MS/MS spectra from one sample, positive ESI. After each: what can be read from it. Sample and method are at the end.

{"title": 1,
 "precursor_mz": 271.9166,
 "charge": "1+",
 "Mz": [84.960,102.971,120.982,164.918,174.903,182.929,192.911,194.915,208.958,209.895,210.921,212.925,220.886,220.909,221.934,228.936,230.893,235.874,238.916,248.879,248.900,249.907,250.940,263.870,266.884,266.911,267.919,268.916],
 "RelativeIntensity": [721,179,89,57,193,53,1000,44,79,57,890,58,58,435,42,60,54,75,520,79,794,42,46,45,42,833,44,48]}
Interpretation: Reads as inorganic or metal-containing ion. Confidence 0.80. tR 0.9 min.

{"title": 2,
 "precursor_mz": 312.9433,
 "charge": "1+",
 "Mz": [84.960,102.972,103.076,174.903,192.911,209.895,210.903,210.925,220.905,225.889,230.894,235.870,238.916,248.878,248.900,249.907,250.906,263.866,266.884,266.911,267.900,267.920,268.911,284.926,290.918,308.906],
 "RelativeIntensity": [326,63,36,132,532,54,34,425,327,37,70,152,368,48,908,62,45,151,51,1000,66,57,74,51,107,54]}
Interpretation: Reads as inorganic or metal-containing ion. Confidence 0.80. tR 0.9 min.

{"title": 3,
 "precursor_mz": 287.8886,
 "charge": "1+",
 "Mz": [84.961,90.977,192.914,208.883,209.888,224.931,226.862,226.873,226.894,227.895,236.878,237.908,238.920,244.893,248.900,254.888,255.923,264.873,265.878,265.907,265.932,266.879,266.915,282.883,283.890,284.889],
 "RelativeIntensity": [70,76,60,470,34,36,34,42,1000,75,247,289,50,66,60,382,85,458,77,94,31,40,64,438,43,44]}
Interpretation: Reads as inorganic or metal-containing ion. Confidence 0.80. tR 0.9 min.

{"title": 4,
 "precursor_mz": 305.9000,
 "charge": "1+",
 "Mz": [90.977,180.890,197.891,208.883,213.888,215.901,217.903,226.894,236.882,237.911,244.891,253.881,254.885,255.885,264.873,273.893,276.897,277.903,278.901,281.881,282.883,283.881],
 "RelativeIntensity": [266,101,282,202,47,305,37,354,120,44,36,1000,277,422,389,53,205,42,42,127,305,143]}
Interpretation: Reads as inorganic or metal-containing ion. Confidence 0.80. tR 0.9 min.

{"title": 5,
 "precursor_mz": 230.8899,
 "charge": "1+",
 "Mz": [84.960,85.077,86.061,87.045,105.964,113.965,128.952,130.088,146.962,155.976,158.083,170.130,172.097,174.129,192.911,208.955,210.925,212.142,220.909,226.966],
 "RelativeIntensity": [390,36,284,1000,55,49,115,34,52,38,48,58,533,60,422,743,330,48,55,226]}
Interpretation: Reads as inorganic or metal-containing ion. Confidence 0.80. tR 0.9 min.

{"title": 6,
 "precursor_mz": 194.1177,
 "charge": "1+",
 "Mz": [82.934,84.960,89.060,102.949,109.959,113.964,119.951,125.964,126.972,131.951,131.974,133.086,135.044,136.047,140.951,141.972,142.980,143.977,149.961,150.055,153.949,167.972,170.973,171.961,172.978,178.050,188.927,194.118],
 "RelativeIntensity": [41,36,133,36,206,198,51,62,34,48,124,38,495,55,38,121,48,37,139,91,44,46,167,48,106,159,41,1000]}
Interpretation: Ion formula probably C11H16NO2+. tR 0.9 min.

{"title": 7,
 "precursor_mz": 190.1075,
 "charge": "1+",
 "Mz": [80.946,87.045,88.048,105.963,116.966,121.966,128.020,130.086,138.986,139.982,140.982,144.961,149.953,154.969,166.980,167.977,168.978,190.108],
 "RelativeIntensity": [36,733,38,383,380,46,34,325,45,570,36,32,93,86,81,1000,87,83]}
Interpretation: Ion formula C8H16NO4+; adduct and structure open. This scan alone may not settle the call. Much of the strong signal is not assigned to this ion. tR 0.9 min.

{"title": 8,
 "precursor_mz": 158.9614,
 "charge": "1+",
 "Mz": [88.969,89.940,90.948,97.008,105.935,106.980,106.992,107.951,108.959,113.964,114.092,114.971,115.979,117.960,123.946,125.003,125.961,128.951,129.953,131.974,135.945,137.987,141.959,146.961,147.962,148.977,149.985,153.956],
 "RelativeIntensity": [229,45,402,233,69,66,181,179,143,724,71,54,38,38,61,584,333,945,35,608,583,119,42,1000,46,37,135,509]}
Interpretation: Reads as inorganic or metal-containing ion. Confidence 0.80. tR 1.0 min.

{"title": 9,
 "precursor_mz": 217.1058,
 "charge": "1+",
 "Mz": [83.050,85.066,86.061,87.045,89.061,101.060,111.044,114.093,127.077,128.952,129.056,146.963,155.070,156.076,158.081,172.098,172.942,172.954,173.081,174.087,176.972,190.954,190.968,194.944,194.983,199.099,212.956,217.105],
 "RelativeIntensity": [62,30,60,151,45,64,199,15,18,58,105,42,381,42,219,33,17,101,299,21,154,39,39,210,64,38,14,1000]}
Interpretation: Low-mass fragments fit 172.098 C8H14NO3+, 101.060 C5H9O2+, 87.045 C4H7O2+, 83.050 C5H7O+. No confident formula. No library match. tR 1.0 min.

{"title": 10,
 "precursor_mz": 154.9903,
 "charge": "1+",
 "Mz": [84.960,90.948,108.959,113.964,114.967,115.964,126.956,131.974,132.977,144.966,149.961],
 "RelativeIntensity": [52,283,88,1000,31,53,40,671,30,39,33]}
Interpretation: Reads as inorganic or metal-containing ion. Confidence 0.80. tR 1.0 min.

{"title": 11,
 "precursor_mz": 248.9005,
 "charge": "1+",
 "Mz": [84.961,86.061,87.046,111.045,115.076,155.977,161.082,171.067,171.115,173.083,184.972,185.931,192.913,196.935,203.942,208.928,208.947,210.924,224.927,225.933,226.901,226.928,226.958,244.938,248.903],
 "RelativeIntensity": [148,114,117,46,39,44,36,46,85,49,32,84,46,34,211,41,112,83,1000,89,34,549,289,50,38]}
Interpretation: Reads as inorganic or metal-containing ion. Confidence 0.80. tR 1.0 min.

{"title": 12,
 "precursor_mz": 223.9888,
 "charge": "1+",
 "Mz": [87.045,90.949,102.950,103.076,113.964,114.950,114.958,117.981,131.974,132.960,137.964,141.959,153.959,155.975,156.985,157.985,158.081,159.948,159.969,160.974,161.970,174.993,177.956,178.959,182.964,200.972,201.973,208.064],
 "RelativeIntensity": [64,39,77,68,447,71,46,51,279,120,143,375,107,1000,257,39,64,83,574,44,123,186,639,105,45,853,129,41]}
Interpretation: Reads as inorganic or metal-containing ion. Confidence 0.80. tR 1.0 min.

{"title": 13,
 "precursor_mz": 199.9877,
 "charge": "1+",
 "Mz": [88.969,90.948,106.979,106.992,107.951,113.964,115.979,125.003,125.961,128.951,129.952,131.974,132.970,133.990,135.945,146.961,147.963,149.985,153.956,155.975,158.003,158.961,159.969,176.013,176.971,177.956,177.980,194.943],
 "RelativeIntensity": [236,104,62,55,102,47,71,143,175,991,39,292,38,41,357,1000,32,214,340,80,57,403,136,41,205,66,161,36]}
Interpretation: Reads as inorganic or metal-containing ion. Confidence 0.80. tR 1.0 min.

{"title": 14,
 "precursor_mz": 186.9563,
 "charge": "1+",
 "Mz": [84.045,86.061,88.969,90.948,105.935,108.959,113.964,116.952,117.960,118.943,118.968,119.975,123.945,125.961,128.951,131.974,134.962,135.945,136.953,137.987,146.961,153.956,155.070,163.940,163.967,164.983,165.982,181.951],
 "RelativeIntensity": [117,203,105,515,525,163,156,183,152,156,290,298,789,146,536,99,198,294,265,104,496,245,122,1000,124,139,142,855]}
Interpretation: Reads as inorganic or metal-containing ion. Confidence 0.80. tR 1.0 min.

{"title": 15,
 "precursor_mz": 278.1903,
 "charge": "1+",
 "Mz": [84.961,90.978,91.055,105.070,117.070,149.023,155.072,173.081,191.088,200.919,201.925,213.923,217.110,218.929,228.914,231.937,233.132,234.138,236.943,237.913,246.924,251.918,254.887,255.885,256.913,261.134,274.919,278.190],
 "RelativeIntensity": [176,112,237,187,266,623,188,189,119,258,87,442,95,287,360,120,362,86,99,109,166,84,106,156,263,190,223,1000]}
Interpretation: Ion formula C20H24N+; adduct and structure open. Much of the strong signal is not assigned to this ion. tR 1.0 min.

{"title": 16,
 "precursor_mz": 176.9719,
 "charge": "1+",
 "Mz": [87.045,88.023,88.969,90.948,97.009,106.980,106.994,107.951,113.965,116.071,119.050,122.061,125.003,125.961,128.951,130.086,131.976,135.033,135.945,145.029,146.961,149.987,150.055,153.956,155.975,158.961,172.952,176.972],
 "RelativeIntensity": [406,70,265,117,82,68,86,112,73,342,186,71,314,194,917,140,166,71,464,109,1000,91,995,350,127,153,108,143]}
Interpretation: Reads as iron adduct ion (FeC3H7NO4+). This scan alone may not settle the call. Confidence 0.92. tR 1.0 min.

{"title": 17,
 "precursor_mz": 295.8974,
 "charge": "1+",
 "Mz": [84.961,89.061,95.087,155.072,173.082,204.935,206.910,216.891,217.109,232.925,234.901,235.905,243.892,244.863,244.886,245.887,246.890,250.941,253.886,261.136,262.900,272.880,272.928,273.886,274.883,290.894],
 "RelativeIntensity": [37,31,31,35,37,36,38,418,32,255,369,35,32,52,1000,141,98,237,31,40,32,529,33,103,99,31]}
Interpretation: Reads as inorganic or metal-containing ion. Confidence 0.80. tR 1.0 min.

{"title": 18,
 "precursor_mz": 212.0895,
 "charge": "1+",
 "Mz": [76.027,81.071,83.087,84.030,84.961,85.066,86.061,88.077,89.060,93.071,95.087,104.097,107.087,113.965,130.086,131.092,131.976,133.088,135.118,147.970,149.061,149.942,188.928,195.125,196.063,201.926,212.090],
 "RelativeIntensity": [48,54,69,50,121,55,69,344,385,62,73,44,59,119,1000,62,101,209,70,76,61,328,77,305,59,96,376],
 "annotation": ["","C6H9+","C6H11+","","","C5H9O+","C4H8NO+","","C4H9O2+","C7H9+","C7H11+","","C8H11+","","C6H12NO2+ loss of C2H3NaO2","","","C6H13O3+ loss of C2H2NNaO","","","","","","","","","C8H15NNaO4+ precursor"]}
Interpretation: Likely formula C8H15NO4 ([M+Na]+, ion C8H15NNaO4+). Confidence 0.85. tR 1.0 min.
Possible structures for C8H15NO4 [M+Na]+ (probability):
- CC(=O)OCCN(CCO)C(C)=O (in silico): 0.19
- other: 0.81

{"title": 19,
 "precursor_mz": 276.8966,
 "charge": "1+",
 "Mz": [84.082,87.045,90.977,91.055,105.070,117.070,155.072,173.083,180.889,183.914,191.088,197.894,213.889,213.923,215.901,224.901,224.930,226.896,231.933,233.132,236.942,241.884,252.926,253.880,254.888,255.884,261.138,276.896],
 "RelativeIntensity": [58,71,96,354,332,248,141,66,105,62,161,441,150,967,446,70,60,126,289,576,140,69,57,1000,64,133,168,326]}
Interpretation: Reads as inorganic or metal-containing ion. Confidence 0.80. tR 1.0 min.

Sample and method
Mass spectrometer: Q-Exactive
Study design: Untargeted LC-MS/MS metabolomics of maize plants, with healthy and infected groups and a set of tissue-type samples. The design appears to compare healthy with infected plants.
Run type: blank
Method: Q-Exactive LC-MS/MS
Title: 3D-Maize I
